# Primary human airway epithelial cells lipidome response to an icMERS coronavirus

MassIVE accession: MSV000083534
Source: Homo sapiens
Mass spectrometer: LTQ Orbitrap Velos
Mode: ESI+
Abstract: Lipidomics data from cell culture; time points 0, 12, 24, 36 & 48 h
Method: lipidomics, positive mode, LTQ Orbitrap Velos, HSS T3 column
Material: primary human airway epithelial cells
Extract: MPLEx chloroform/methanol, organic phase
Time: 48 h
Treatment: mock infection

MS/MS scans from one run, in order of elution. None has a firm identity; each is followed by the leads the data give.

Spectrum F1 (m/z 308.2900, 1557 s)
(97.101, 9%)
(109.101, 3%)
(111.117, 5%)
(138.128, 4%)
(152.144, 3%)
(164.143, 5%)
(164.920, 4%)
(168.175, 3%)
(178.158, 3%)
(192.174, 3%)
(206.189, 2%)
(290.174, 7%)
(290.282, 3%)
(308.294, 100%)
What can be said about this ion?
Small ions: 97.101 C7H13+. Formula: undetermined. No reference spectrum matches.

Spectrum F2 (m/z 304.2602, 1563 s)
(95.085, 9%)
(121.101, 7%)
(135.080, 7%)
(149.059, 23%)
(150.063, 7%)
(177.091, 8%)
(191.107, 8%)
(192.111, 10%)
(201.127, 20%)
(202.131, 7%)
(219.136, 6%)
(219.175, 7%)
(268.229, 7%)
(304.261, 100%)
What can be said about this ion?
Ion formula probably C18H35NNaO+. This ion alone may not settle the call.

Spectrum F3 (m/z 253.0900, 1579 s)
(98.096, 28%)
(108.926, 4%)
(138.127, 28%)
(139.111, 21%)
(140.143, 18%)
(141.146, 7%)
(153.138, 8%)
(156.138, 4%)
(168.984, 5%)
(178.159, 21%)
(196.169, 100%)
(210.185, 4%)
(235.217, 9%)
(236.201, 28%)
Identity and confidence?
Formula: undetermined. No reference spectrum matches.

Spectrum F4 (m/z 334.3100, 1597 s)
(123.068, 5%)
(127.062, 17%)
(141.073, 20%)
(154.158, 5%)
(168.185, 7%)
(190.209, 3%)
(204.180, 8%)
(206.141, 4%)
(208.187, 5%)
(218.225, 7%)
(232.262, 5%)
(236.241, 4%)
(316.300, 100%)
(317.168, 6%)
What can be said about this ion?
Ion formula probably C22H40NO+.
Peaks: 316.300 = C22H38N+; 154.158 = C10H20N+

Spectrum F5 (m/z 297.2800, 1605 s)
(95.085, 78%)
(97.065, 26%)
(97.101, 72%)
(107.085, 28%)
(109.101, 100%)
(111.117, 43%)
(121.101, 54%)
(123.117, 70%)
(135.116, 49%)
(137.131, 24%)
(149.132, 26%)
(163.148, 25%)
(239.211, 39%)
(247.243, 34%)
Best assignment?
Small ions: 123.117 C9H15+, 111.117 C8H15+, 109.101 C8H13+, 97.101 C7H13+, 97.065 C6H9O+, 95.085 C7H11+. Formula: undetermined. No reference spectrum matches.

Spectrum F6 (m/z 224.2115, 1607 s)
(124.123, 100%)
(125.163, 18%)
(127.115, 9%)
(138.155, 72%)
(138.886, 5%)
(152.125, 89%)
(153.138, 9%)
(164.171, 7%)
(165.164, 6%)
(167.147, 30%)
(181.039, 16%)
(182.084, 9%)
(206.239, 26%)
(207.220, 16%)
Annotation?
Small ions: 165.164 C12H21+, 153.138 C9H17N2+. Formula: undetermined. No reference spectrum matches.

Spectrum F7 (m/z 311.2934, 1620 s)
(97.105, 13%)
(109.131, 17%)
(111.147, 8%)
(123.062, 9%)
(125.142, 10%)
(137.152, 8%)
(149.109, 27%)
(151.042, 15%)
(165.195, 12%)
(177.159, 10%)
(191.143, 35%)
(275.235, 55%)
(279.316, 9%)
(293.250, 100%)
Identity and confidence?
Ion formula probably C20H39O2+. Some main peaks are unassigned, so the spectrum may be mixed.

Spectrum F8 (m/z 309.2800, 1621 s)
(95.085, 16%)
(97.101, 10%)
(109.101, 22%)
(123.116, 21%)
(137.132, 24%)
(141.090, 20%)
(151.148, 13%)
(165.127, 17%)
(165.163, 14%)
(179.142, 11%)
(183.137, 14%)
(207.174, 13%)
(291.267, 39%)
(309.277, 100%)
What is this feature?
Small ions: 165.163 C12H21+, 151.148 C11H19+, 137.132 C10H17+, 123.116 C9H15+, 109.101 C8H13+, 97.101 C7H13+, 95.085 C7H11+. Formula: undetermined. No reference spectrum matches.

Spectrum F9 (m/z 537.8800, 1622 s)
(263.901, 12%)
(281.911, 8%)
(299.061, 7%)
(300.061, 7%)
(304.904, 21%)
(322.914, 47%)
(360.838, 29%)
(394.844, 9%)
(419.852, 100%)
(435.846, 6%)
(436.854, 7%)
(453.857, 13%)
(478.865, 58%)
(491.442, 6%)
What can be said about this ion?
Reads as inorganic or metal-containing ion.

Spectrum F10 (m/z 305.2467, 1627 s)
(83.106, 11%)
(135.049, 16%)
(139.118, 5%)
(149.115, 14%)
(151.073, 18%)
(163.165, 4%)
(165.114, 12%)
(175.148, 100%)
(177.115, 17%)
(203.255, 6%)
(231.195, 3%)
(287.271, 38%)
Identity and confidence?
Ion formula probably C20H33O2+. Some main peaks are unassigned, so the spectrum may be mixed.

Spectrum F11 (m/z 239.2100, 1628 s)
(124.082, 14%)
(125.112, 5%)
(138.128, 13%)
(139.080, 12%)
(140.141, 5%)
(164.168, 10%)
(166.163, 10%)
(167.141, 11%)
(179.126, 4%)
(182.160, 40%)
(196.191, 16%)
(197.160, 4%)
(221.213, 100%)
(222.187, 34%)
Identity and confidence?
Ion formula C14H27N2O+; adduct and structure open. A better scan would help confirm this. Some main peaks are unassigned, so the spectrum may be mixed.

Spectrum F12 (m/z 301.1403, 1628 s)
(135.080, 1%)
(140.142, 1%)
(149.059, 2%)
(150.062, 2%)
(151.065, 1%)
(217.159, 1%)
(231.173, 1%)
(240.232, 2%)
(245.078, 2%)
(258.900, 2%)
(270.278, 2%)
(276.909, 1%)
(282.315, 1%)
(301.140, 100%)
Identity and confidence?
Ion formula probably C16H22NaO4+. The call may need more than this one scan.

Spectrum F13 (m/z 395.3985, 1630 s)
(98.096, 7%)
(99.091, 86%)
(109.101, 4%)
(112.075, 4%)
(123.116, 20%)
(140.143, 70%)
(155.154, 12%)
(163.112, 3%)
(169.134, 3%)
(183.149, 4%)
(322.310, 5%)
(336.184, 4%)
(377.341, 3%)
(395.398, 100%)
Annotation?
Ion formula probably C25H51N2O+.
Peaks: 395.398 = precursor; 322.310 = C21H40NO+; 183.149 = C10H19N2O+; 155.154 = C9H19N2+; 140.143 = C9H18N+; 123.116 = C9H15+; 112.075 = C6H10NO+; 109.101 = C8H13+; 99.091 = C5H11N2+; 98.096 = C6H12N+

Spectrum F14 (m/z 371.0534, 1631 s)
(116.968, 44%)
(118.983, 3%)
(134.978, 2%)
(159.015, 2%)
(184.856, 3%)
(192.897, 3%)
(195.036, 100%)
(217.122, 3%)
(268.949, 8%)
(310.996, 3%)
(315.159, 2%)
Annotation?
Reads as metal adduct ion.

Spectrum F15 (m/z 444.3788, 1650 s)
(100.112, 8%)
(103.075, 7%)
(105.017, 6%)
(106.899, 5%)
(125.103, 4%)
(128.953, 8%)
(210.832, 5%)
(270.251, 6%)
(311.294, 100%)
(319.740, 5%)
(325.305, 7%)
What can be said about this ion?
Small ions: 100.112 C6H14N+. Ranked ion formulas (unconfirmed): C24H50N3O4+ (52% of fragment height). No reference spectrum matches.

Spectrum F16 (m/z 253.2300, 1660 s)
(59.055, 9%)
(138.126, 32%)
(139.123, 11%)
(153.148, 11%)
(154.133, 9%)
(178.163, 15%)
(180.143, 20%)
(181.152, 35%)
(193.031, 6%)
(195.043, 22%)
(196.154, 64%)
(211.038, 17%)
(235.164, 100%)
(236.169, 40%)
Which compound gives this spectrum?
Formula: undetermined. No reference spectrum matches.

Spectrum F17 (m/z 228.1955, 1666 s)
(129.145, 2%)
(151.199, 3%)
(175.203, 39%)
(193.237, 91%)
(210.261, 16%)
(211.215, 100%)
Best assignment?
Ion formula probably C13H26NO2+. A better scan would help confirm this. Some main peaks are unassigned, so the spectrum may be mixed.

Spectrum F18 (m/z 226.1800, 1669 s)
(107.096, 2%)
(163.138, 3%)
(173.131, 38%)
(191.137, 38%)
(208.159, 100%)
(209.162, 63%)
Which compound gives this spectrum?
Ion formula C13H24NO2+; adduct and structure open. A better scan would help confirm this. Some main peaks are unassigned, so the spectrum may be mixed.

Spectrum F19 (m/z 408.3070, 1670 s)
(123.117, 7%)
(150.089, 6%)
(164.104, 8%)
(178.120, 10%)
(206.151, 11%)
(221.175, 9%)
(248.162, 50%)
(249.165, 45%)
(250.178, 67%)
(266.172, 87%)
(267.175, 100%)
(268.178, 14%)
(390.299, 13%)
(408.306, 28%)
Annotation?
Losses from the precursor: H2O to 390.299. Small ions: 123.117 C9H15+. Formula: undetermined. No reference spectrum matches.

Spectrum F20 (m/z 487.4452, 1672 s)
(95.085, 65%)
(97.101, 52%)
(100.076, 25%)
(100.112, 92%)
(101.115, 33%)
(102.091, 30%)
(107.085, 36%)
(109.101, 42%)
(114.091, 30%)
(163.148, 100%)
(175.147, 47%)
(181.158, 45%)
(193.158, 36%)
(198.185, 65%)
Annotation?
Ranked ion formulas (unconfirmed): C28H59N2O4+ (95% of fragment height). Under C28H59N2O4+: main product ions: 198.185 C12H24NO+, 193.158 C13H21O+, 181.158 C12H21O+, 175.147 C13H19+, 163.148 C12H19+, 114.091 C6H12NO+, 109.101 C8H13+, 107.085 C8H11+, 102.091 C5H12NO+, 100.112 C6H14N+, 100.076 C5H10NO+, 97.101 C7H13+, 95.085 C7H11+. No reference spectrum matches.

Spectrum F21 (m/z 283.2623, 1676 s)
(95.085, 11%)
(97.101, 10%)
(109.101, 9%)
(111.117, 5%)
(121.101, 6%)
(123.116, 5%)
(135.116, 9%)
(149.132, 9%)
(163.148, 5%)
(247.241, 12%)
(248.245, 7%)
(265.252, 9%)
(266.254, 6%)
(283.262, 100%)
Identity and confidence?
C18H35O2+; most likely C18H34O2 as [M+H]+. No structure assigned.
Peaks: 283.262 = precursor; 265.252 = C18H33O+; 247.241 = C18H31+; 149.132 = C11H17+; 135.116 = C10H15+; 123.116 = C9H15+; 121.101 = C9H13+; 111.117 = C8H15+; 109.101 = C8H13+; 97.101 = C7H13+; 95.085 = C7H11+

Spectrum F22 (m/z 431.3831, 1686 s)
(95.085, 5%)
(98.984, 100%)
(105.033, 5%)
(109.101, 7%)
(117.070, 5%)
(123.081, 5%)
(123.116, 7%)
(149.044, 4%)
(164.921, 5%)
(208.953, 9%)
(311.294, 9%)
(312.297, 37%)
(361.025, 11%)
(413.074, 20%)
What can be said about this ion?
Small ions: 123.116 C9H15+, 123.081 C8H11O+, 117.070 C9H9+, 109.101 C8H13+. Formula: undetermined. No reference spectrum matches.

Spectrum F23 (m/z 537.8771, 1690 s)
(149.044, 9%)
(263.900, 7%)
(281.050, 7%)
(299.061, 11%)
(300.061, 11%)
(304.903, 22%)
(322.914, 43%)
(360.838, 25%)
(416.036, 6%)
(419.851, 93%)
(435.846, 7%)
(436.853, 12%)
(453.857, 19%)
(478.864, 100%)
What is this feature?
Reads as inorganic or metal-containing ion.

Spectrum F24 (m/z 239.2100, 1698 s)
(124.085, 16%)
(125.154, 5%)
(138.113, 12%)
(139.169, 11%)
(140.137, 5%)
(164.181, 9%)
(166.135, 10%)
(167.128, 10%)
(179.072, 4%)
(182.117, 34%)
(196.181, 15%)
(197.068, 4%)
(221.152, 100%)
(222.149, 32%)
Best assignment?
Ion formula C14H27N2O+; adduct and structure open. A better scan would help confirm this. Some main peaks are unassigned, so the spectrum may be mixed.

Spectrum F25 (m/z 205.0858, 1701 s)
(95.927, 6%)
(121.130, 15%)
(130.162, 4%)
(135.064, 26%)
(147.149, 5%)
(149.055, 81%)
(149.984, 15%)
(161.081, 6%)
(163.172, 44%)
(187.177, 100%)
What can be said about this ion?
Ion formula probably C12H13O3+. A better scan would help confirm this. Some main peaks are unassigned, so the spectrum may be mixed.

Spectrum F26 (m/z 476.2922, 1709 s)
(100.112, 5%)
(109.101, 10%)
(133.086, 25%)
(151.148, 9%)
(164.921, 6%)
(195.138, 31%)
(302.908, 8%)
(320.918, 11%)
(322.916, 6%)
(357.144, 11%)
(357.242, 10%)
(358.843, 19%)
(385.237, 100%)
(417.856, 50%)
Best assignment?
Small ions: 151.148 C11H19+, 133.086 C6H13O3+, 109.101 C8H13+, 100.112 C6H14N+. Formula: undetermined. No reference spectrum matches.

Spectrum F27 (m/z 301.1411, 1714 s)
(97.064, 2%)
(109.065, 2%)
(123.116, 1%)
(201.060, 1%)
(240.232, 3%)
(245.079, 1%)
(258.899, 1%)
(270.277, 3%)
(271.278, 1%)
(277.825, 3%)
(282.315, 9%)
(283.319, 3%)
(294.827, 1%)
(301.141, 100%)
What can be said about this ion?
Losses from the precursor: C4H8 to 245.079. Small ions: 123.116 C9H15+, 109.065 C7H9O+. Formula: undetermined. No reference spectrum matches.

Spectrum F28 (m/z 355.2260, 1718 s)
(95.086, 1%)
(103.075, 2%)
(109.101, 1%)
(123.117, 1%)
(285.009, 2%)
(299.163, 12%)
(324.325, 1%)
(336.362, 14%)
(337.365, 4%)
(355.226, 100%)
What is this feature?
Losses from the precursor: C4H8 to 299.163. Small ions: 109.101 C8H13+, 103.075 C5H11O2+, 95.086 C7H11+. Formula: undetermined. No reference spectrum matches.

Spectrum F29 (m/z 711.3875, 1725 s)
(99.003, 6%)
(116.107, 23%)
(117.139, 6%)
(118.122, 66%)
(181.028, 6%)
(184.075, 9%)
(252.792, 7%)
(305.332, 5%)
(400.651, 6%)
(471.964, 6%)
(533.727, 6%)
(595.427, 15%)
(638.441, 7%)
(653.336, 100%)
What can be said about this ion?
Small ions: 118.122 C6H16NO+, 117.139 C6H17N2+. Formula: undetermined. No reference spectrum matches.
